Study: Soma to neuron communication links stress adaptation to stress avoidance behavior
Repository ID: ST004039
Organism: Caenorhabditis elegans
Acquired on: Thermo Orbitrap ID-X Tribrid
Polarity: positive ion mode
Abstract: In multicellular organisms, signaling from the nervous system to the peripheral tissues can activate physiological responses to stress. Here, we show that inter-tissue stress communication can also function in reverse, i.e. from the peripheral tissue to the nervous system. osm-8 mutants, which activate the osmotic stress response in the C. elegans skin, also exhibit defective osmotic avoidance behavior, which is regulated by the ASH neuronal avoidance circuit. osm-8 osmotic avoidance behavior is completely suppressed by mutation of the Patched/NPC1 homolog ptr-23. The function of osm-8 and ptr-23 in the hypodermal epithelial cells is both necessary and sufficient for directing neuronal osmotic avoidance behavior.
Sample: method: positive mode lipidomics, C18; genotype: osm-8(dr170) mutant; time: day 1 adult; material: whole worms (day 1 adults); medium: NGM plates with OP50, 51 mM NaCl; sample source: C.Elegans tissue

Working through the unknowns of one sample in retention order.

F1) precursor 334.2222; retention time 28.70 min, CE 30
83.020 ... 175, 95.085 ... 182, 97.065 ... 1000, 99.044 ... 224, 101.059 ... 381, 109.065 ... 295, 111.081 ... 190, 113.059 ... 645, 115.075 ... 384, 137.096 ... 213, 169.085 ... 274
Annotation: C16H32NO6+; most likely C16H28O6 as [M+NH4]+. No structure assigned. (p = 0.75) The spectrum may be mixed.
Peak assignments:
  95.085: C7H11+
  97.065: C6H9O+
  99.044: C5H7O2+
  101.059: C5H9O2+
  109.065: C7H9O+
  111.081: C7H11O+
  113.059: C6H9O2+
  115.075: C6H11O2+
  137.096: C9H13O+
  169.085: C9H13O3+

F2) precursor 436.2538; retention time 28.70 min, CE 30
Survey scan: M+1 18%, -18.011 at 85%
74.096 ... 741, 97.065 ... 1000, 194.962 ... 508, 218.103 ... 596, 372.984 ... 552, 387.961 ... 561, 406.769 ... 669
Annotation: Best ion formula, uncertain: C20H38NO9+. This ion alone may not settle the call.

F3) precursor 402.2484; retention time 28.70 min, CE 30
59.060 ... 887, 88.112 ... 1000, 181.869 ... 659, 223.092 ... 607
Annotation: Best ion formula, uncertain: C20H36NO7+. A better scan would help confirm this. Some main peaks are unassigned, so the spectrum may be mixed. The spectrum may be mixed.

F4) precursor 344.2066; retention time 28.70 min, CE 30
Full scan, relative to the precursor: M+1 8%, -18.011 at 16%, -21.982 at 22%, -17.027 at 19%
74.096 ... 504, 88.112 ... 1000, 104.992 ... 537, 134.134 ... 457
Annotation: Best ion formula, uncertain: C17H30NO6+. A better scan would help confirm this. (p = 0.88).
Peak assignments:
  74.096: C4H12N+
  88.112: C5H14N+

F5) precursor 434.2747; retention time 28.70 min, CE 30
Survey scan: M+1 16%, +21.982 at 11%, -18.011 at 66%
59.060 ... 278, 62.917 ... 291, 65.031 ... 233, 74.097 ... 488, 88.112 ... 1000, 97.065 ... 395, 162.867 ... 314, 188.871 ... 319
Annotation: Best ion formula, uncertain: C21H40NO8+. A better scan would help confirm this. (p = 0.83).
Peak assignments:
  74.097: C4H12N+
  88.112: C5H14N+
  97.065: C6H9O+

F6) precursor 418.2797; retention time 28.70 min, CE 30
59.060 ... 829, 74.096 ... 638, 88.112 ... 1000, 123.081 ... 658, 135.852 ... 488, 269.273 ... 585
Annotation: Best ion formula, uncertain: C21H40NO7+. A better scan would help confirm this. (p = 0.88) The spectrum may be mixed.
Peak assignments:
  74.096: C4H12N+
  88.112: C5H14N+
  123.081: C8H11O+

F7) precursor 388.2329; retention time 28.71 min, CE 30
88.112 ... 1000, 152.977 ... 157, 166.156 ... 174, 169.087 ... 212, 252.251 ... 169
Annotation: Best ion formula, uncertain: C19H34NO7+. A better scan would help confirm this. (p = 0.83) The spectrum may be mixed.
Peak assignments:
  88.112: C5H14N+

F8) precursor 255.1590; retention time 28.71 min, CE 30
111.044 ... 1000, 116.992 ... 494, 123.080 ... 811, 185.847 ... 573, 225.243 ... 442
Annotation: Best ion formula, uncertain: C14H23O4+. A better scan would help confirm this. (p = 0.87) The spectrum may be mixed.
Ranked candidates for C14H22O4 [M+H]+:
  CCOC(=O)CC1(C)CCC2C1C(=O)OC2(C)C: 21%
  not listed: 79%
Peak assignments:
  111.044: C6H7O2+
  123.080: C8H11O+

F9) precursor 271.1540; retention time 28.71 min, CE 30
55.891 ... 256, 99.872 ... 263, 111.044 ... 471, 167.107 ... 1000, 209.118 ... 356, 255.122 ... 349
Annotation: Best ion formula, uncertain: C14H23O5+. This ion alone may not settle the call. (p = 0.89) The spectrum may be mixed.
Peak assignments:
  111.044: C6H7O2+
  167.107: C10H15O2+
  255.122: C13H19O5+

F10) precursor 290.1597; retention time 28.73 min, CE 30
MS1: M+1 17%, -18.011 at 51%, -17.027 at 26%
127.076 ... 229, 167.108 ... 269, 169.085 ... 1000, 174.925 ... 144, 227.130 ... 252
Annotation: Best ion formula, uncertain: C13H24NO6+. (p = 0.85).
Peak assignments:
  127.076: C7H11O2+
  169.085: C9H13O3+

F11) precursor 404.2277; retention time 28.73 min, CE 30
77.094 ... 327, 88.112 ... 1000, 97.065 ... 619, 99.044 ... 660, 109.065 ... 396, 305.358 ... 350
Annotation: Best ion formula, uncertain: C19H34NO8+. A better scan would help confirm this. (p = 0.87) The spectrum may be mixed.
Peak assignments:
  88.112: C5H14N+
  97.065: C6H9O+
  99.044: C5H7O2+
  109.065: C7H9O+

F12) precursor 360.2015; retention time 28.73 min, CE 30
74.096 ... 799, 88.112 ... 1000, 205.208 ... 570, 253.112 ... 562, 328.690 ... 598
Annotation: Best ion formula, uncertain: C17H30NO7+. A better scan would help confirm this. (p = 0.87) The spectrum may be mixed.
Peak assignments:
  74.096: C4H12N+
  88.112: C5H14N+

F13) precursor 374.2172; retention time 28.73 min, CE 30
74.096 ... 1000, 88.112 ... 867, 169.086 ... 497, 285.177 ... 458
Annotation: Best ion formula, uncertain: C18H32NO7+. A better scan would help confirm this. (p = 0.78) The spectrum may be mixed.
Peak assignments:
  74.096: C4H12N+
  88.112: C5H14N+
  169.086: C9H13O3+

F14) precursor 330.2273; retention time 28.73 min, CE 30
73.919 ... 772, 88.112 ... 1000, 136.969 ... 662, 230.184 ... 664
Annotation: Best ion formula, uncertain: C17H32NO5+. Some main peaks are unassigned, so the spectrum may be mixed. The spectrum may be mixed.

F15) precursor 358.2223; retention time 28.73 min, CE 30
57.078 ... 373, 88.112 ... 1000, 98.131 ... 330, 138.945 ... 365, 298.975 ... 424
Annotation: Best ion formula, uncertain: C18H32NO6+. A better scan would help confirm this. Some main peaks are unassigned, so the spectrum may be mixed. The spectrum may be mixed.

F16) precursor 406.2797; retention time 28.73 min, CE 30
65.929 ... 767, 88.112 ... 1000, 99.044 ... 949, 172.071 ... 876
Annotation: Best ion formula, uncertain: C20H40NO7+. A better scan would help confirm this. (p = 0.87) The spectrum may be mixed.
Peak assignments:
  88.112: C5H14N+
  99.044: C5H7O2+

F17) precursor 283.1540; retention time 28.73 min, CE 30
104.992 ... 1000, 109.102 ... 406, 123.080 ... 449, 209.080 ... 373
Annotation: The ion is C15H23O5+. May be an in-source fragment. (p = 0.96) The spectrum may be mixed.
Peak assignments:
  109.102: C8H13+
  123.080: C8H11O+
  209.080: C11H13O4+

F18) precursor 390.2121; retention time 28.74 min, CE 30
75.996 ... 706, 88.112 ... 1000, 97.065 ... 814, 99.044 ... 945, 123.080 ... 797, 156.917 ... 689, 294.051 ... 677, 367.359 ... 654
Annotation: Best ion formula, uncertain: C18H32NO8+. A better scan would help confirm this. (p = 0.80) The spectrum may be mixed.
Peak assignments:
  97.065: C6H9O+
  99.044: C5H7O2+
  123.080: C8H11O+

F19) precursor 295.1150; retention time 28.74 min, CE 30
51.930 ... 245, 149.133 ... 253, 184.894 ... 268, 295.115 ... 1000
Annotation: Best ion formula, uncertain: C13H20NaO6+. This ion alone may not settle the call. The spectrum may be mixed.
